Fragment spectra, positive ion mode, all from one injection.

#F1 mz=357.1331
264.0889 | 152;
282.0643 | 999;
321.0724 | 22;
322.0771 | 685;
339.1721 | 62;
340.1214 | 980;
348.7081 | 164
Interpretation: Composition C12H25N2O8S+; not identified further. This scan alone may not settle the call. Some main peaks are unassigned, so the spectrum may be mixed. Observed at 154 s.

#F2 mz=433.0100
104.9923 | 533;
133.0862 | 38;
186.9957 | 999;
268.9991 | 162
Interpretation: Reads as salt cluster ion (C10H15O10Na6+). Observed at 159 s.

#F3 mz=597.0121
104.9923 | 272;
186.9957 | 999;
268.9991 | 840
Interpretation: Reads as salt cluster ion (C14H21O14Na8+). Observed at 160 s.

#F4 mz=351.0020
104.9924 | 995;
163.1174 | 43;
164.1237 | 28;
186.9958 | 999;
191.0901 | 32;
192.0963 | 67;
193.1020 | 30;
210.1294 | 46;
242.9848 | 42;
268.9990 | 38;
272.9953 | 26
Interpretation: Reads as salt cluster ion (C8H12O8Na5+). Observed at 160 s.

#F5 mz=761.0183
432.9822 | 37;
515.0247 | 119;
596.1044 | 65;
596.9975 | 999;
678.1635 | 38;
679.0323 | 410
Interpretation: Reads as salt cluster ion (C18H27O18Na10+). This scan alone may not settle the call. Observed at 163 s.

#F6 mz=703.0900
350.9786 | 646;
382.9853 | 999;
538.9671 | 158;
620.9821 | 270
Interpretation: Tentative formulas, best first: C21H29N4O19P2+ 0.39. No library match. Observed at 167 s.

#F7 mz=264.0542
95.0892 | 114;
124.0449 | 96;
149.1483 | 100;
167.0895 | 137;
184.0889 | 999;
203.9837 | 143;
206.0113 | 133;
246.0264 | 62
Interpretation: Ion formula probably C9H14NO6S+. This scan alone may not settle the call. Some main peaks are unassigned, so the spectrum may be mixed. Observed at 170 s.

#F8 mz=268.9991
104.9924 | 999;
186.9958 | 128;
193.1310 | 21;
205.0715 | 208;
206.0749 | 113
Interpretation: Reads as salt cluster ion (C6H9O6Na4+). This scan alone may not settle the call. Observed at 170 s.

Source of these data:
MS platform: LTQ Velos ETD
Sample metadata: run type: pooled QC; method: lipidomics LC-MS/MS positive mode
Dataset: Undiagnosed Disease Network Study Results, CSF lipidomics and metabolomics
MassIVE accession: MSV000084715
